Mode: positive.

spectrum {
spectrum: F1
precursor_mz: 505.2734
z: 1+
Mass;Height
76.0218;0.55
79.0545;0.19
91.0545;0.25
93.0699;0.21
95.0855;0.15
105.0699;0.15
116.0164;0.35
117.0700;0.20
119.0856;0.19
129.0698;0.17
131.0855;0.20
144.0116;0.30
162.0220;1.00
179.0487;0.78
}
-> Ion formula probably C27H41N2O5S+. (p = 0.64). Elutes at 5.6 min.
Assigned peaks: 76.0218 = C2H6NS+ | 79.0545 = C6H7+ | 91.0545 = C7H7+ | 93.0699 = C7H9+ | 95.0855 = C7H11+ | 105.0699 = C8H9+ | 116.0164 = C4H6NOS+ | 117.0700 = C9H9+ | 119.0856 = C9H11+ | 129.0698 = C10H9+ | 131.0855 = C10H11+ | 144.0116 = C5H6NO2S+ | 162.0220 = C5H8NO3S+

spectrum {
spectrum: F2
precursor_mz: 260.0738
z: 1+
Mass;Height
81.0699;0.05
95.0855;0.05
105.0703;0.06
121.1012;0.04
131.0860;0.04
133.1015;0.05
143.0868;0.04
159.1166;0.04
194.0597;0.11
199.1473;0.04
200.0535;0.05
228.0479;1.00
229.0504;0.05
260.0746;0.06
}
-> Likely formula C14H13NO2S ([M+H]+, ion C14H14NO2S+). (p = 0.89). Elutes at 5.6 min.
Assigned peaks: 81.0699 = C6H9+ | 105.0703 = C8H9+ | 131.0860 = C10H11+ | 194.0597 = C13H8NO+ (loss of CH6OS) | 200.0535 = C12H10NS+ (loss of C2H4O2) | 228.0479 = C13H10NOS+ (loss of CH4O) | 260.0746 = C14H14NO2S+ precursor

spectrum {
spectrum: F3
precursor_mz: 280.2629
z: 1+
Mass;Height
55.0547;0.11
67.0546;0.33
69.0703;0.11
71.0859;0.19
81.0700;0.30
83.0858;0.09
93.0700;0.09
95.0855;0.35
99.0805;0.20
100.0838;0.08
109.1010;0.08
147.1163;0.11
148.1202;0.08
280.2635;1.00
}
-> Ion formula probably C18H34NO+. (p = 0.82). Elutes at 5.7 min.
Assigned peaks: 55.0547 = C4H7+ | 67.0546 = C5H7+ | 69.0703 = C5H9+ | 71.0859 = C5H11+ | 81.0700 = C6H9+ | 83.0858 = C6H11+ | 93.0700 = C7H9+ | 95.0855 = C7H11+ | 99.0805 = C6H11O+ | 109.1010 = C8H13+ | 147.1163 = C11H15+ | 280.2635 = C18H34NO+ precursor

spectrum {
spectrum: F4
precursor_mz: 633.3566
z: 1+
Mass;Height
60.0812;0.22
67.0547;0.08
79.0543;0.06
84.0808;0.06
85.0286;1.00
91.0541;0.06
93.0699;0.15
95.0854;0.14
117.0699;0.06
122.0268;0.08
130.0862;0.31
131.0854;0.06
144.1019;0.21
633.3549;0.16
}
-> Low-mass fragments fit 144.1019 C7H14NO2+, 131.0854 C10H11+, 130.0862 C6H12NO2+, 117.0699 C9H9+, 95.0854 C7H11+, 93.0699 C7H9+, 91.0541 C7H7+, 85.0286 C4H5O2+, 84.0808 C5H10N+, 79.0543 C6H7+, 67.0547 C5H7+, 60.0812 C3H10N+. Possible markers: 85.0286 (the acylcarnitine marker). Candidate ion formulas, none certain: C34H53N2O7S+ (score 0.28, explains 100%). Elutes at 5.7 min.

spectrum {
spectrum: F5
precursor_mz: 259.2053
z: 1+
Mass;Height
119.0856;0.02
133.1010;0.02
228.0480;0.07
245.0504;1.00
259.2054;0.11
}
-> Ion formula C18H27O+; adduct and structure open. Some main peaks are unassigned, so the spectrum may be mixed. Elutes at 5.7 min.

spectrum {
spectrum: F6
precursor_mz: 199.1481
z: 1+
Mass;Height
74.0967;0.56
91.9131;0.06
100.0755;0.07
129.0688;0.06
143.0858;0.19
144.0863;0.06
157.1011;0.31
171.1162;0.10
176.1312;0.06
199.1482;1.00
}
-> Ion formula C15H19+; adduct and structure open. Elutes at 5.7 min.

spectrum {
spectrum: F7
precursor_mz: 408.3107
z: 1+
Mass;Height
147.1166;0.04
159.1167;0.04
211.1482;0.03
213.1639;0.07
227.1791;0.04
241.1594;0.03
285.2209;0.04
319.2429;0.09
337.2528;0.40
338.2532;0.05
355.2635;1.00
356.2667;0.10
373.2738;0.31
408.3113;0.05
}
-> [M+NH4]+ of C24H38O4; a weak lead is 7alpha-hydroxy-3-oxo-5beta-cholan-24-oate, CC(CCC(=O)O)C1CCC2C3C(O)CC4CC(=O)CCC4(C)C3CCC12C or something close to it. Class: Steroids and steroid derivatives. (p = 0.68). Elutes at 5.8 min.
Candidates for C24H38O4 [M+NH4]+, with the chance of each: 0.30 Apocholic acid, CC(CCC(=O)O)C1CCC2=C3CCC4CC(O)CCC4(C)C3CC(O)C21C | 0.12 7alpha-hydroxy-3-oxo-5beta-cholan-24-oate, CC(CCC(=O)O)C1CCC2C3C(O)CC4CC(=O)CCC4(C)C3CCC12C | 0.58 not listed
Assigned peaks: 147.1166 = C11H15+ | 159.1167 = C12H15+ | 213.1639 = C16H21+ | 319.2429 = C24H31+ (loss of H11NO4) | 337.2528 = C24H33O+ (loss of H9NO3) | 355.2635 = C24H35O2+ (loss of 2 H2O + NH3) | 373.2738 = C24H37O3+ (loss of H2O + NH3) | 408.3113 = C24H42NO4+ precursor

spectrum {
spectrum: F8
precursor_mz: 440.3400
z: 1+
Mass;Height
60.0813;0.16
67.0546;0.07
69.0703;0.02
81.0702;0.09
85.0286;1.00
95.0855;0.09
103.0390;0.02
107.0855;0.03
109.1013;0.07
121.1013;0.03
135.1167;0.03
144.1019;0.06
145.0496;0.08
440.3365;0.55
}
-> Low-mass fragments fit 144.1019 C7H14NO2+, 109.1013 C8H13+, 95.0855 C7H11+, 85.0286 C4H5O2+, 81.0702 C6H9+, 67.0546 C5H7+, 60.0813 C3H10N+. Possible markers: 85.0286 (the acylcarnitine marker). Elutes at 5.8 min.

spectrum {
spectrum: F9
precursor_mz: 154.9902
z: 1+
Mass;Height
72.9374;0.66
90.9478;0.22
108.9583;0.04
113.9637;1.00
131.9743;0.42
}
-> Reads as inorganic or metal-containing ion. (p = 0.80). Elutes at 5.8 min.

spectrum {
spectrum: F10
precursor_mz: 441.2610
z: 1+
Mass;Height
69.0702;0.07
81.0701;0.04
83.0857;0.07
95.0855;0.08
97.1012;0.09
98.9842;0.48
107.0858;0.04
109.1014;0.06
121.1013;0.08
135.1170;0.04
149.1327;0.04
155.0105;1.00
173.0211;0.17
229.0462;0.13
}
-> A weak lead: LPG O-14:1, C20H41O8P, [M+H]+. (p = 0.63). Elutes at 5.9 min.
Assigned peaks: 69.0702 = C5H9+ | 83.0857 = C6H11+ | 95.0855 = C7H11+ | 97.1012 = C7H13+ | 98.9842 = H4O4P+ | 109.1014 = C8H13+ | 121.1013 = C9H13+ | 155.0105 = C3H8O5P+ | 173.0211 = C3H10O6P+ | 229.0462 = C6H14O7P+

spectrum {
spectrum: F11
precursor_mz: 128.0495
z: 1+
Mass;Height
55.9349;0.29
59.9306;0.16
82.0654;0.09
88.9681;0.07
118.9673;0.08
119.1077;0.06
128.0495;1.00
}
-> Ion formula probably C9H6N+. Another ion of the same compound would help confirm this. Elutes at 5.9 min.

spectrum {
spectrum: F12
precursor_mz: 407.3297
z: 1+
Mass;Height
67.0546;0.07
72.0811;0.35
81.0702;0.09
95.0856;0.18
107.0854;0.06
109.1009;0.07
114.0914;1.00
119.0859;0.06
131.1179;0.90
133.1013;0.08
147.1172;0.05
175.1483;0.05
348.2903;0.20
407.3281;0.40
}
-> Ion formula C29H43O+; adduct and structure open. This scan alone may not settle the call. Some main peaks are unassigned, so the spectrum may be mixed. Elutes at 6.0 min.

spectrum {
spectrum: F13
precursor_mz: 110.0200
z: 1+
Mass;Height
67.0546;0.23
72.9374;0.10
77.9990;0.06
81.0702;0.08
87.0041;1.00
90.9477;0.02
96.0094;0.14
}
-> Unknown. Elutes at 6.0 min.

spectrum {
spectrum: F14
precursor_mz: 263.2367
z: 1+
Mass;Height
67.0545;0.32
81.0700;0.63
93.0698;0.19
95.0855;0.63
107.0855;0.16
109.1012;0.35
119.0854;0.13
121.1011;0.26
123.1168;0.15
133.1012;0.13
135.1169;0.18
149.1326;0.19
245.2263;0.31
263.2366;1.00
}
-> Ion formula C18H31O+; adduct and structure open. (p = 1.00). Elutes at 6.0 min.
Assigned peaks: 67.0545 = C5H7+ | 81.0700 = C6H9+ | 93.0698 = C7H9+ | 95.0855 = C7H11+ | 107.0855 = C8H11+ | 109.1012 = C8H13+ | 119.0854 = C9H11+ | 121.1011 = C9H13+ | 123.1168 = C9H15+ | 133.1012 = C10H13+ | 135.1169 = C10H15+ | 149.1326 = C11H17+ | 245.2263 = C18H29+ (loss of H2O) | 263.2366 = C18H31O+ precursor

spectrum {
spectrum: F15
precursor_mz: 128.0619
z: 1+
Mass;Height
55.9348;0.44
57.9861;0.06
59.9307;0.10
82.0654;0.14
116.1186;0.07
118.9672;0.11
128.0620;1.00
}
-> Reads as inorganic or metal-containing ion. (p = 0.80). Elutes at 6.1 min.

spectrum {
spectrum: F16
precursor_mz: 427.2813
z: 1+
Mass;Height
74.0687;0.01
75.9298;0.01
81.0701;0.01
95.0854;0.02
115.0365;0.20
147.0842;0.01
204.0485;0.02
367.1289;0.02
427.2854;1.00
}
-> Low-mass fragments fit 95.0854 C7H11+, 81.0701 C6H9+. Candidate ion formulas, none certain: C25H40NaO4+ (score 0.08, explains 53%). Elutes at 6.3 min.

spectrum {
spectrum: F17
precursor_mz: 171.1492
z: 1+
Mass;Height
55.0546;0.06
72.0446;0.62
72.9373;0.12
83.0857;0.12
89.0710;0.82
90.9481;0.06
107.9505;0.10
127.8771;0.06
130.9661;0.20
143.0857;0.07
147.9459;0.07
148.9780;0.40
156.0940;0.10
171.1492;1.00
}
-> Tentatively 3-Cyclohexyl-1,1-dimethylurea, CN(C)C(=O)NC1CCCCC1 (C9H18N2O, [M+H]+). (p = 0.55). Elutes at 6.3 min.
Candidates for C9H18N2O [M+H]+, with the chance of each: 0.55 3-Cyclohexyl-1,1-dimethylurea, CN(C)C(=O)NC1CCCCC1 | 0.45 not listed
Assigned peaks: 55.0546 = C4H7+ | 72.0446 = C3H6NO+ (loss of C6H13N) | 83.0857 = C6H11+ (loss of C3H8N2O) | 89.0710 = C3H9N2O+ (loss of C6H10) | 171.1492 = C9H19N2O+ precursor

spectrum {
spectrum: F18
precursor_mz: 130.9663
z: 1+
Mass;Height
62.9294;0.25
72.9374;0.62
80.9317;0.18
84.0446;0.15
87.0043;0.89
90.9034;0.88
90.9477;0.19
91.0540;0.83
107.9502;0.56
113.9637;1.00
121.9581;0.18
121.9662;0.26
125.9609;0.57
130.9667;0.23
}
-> Reads as inorganic or metal-containing ion. (p = 0.80). Elutes at 6.3 min.

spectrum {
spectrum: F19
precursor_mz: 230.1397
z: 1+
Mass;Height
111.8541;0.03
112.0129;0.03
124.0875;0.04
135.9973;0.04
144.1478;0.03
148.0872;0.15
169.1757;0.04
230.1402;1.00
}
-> Ion formula probably C12H16N5+. This scan alone may not settle the call. (p = 0.78). Elutes at 6.3 min.
Assigned peaks: 124.0875 = C6H10N3+ | 148.0872 = C8H10N3+ (loss of C4H6N2) | 230.1402 = C12H16N5+ precursor

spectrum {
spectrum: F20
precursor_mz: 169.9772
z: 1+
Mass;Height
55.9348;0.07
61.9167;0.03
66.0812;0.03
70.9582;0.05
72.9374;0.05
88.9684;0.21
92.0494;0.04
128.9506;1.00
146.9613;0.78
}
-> Reads as inorganic or metal-containing ion. (p = 0.80). Elutes at 6.3 min.

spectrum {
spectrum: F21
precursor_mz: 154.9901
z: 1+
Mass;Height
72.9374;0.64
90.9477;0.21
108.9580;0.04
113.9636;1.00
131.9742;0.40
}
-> Reads as inorganic or metal-containing ion. (p = 0.80). Elutes at 6.3 min.

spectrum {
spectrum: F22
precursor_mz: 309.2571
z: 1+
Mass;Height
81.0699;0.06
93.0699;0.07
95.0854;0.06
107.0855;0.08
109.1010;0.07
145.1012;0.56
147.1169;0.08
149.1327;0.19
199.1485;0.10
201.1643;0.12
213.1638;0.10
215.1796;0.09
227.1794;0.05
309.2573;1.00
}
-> Ion formula probably C23H33+. Possibly formed in the source. (p = 0.66). Elutes at 6.4 min.
Assigned peaks: 81.0699 = C6H9+ | 93.0699 = C7H9+ | 95.0854 = C7H11+ | 107.0855 = C8H11+ | 109.1010 = C8H13+ | 145.1012 = C11H13+ | 147.1169 = C11H15+ | 149.1327 = C11H17+ | 199.1485 = C15H19+ | 201.1643 = C15H21+ | 213.1638 = C16H21+ (loss of C7H12) | 215.1796 = C16H23+ (loss of C7H10) | 227.1794 = C17H23+ (loss of C6H10) | 309.2573 = C23H33+ precursor

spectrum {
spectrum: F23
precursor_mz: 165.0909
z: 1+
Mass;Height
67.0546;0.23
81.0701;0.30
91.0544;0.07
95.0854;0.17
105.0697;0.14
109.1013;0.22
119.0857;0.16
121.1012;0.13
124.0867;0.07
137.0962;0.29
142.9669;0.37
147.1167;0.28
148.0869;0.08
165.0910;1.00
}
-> Likely formula C10H12O2 ([M+H]+, ion C10H13O2+). (p = 0.72). Elutes at 6.4 min.
Candidates for C10H12O2 [M+H]+, with the chance of each: 0.07 2,4,6-trimethylbenzoic acid, Cc1cc(C)c(C(=O)O)c(C)c1 | 0.06 Duroquinone, CC1=C(C)C(=O)C(C)=C(C)C1=O | 0.87 not listed
Assigned peaks: 67.0546 = C5H7+ (loss of C5H6O2) | 81.0701 = C6H9+ (loss of C4H4O2) | 91.0544 = C7H7+ (loss of C3H6O2) | 95.0854 = C7H11+ (loss of C3H2O2) | 105.0697 = C8H9+ (loss of C2H4O2) | 109.1013 = C8H13+ (loss of C2O2) | 119.0857 = C9H11+ (loss of CH2O2) | 121.1012 = C9H13+ (loss of CO2) | 137.0962 = C9H13O+ (loss of CO) | 165.0910 = C10H13O2+ precursor

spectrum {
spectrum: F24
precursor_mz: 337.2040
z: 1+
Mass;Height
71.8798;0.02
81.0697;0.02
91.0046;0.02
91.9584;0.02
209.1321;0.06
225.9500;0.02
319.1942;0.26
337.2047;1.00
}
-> Losses from the precursor: H2O to 319.1942. Low-mass fragments fit 81.0697 C6H9+. Candidate ion formulas, none certain: C19H30ClN2O+ (score 0.38, explains 55%). Elutes at 6.4 min.

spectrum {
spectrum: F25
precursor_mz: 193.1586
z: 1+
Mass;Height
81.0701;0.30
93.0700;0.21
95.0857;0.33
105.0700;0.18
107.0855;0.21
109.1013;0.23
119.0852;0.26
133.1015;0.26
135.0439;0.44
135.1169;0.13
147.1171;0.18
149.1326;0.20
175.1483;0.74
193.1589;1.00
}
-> Likely formula C13H20O ([M+H]+, ion C13H21O+). (p = 0.80). Elutes at 6.5 min.
Assigned peaks: 81.0701 = C6H9+ | 93.0700 = C7H9+ | 95.0857 = C7H11+ (loss of C6H10O) | 105.0700 = C8H9+ (loss of C5H12O) | 107.0855 = C8H11+ (loss of C5H10O) | 109.1013 = C8H13+ (loss of C5H8O) | 119.0852 = C9H11+ (loss of C4H10O) | 133.1015 = C10H13+ (loss of C3H8O) | 135.1169 = C10H15+ (loss of C3H6O) | 147.1171 = C11H15+ (loss of C2H6O) | 149.1326 = C11H17+ (loss of C2H4O) | 175.1483 = C13H19+ (loss of H2O) | 193.1589 = C13H21O+ precursor

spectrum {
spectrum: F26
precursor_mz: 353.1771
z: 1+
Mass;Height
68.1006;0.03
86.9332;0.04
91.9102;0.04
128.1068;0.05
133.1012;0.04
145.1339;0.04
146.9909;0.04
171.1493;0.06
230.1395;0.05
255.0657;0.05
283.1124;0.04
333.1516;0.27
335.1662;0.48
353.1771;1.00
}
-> Ion formula probably C20H22FN4O+. (p = 0.78). Elutes at 6.5 min.
Assigned peaks: 128.1068 = C7H14NO+ | 133.1012 = C10H13+ | 335.1662 = C20H20FN4+ (loss of H2O) | 353.1771 = C20H22FN4O+ precursor

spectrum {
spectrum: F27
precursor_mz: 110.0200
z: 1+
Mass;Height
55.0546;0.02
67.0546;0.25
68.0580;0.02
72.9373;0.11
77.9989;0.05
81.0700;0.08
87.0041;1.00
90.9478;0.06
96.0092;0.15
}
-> Unknown. Elutes at 6.5 min.

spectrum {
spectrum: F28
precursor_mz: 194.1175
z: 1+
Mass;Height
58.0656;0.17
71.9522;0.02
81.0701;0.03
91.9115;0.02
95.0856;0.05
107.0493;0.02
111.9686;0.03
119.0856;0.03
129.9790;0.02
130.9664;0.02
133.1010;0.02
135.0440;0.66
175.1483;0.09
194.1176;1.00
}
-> Tentatively (4-carboxyphenyl)methyl-trimethylazanium, C[N+](C)(C)Cc1ccc(C(=O)O)cc1 (C11H16NO2, [M]+). (p = 0.56). Elutes at 6.5 min.
Candidates for C11H16NO2 [M]+, with the chance of each: 0.56 (4-carboxyphenyl)methyl-trimethylazanium, C[N+](C)(C)Cc1ccc(C(=O)O)cc1 | 0.06 (3-carboxyphenyl)methyl-trimethylazanium, C[N+](C)(C)Cc1cccc(C(=O)O)c1 | 0.38 not listed
Assigned peaks: 58.0656 = C3H8N+ | 81.0701 = C6H9+ | 95.0856 = C7H11+ (loss of C4H5NO2) | 119.0856 = C9H11+ (loss of C2H5NO2) | 135.0440 = C8H7O2+ (loss of C3H9N) | 194.1176 = C11H16NO2+ precursor

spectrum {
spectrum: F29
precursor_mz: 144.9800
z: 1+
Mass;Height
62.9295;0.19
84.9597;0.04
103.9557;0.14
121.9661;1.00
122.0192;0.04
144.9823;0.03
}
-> Reads as inorganic or metal-containing ion. (p = 0.80). Elutes at 6.6 min.

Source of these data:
Organism or sample type: Mus musculus
Mass spectrometer: Q Exactive
Study design: Male C57BL/6N mice were immunized with heat-killed Mycobacterium vaccae or vehicle, then kept under normal light:dark cycles or chronic disruption of rhythms, with some exposed to social defeat. Fecal metabolomes were profiled by LC-MS/MS on days -1, 48 and 62 to test effects of immunization and rhythm disruption.
Social defeat: SHC
Time: day 48
Strain: C57BL/6N
Treatment: heat-killed Mycobacterium vaccae immunization (vs vehicle)
Latitude and longitude as deposited: 40.10 N, 107.25 W
Setting: normal light:dark cycle
Material: feces
Method: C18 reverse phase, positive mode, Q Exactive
Project: ONR Primary - Stool
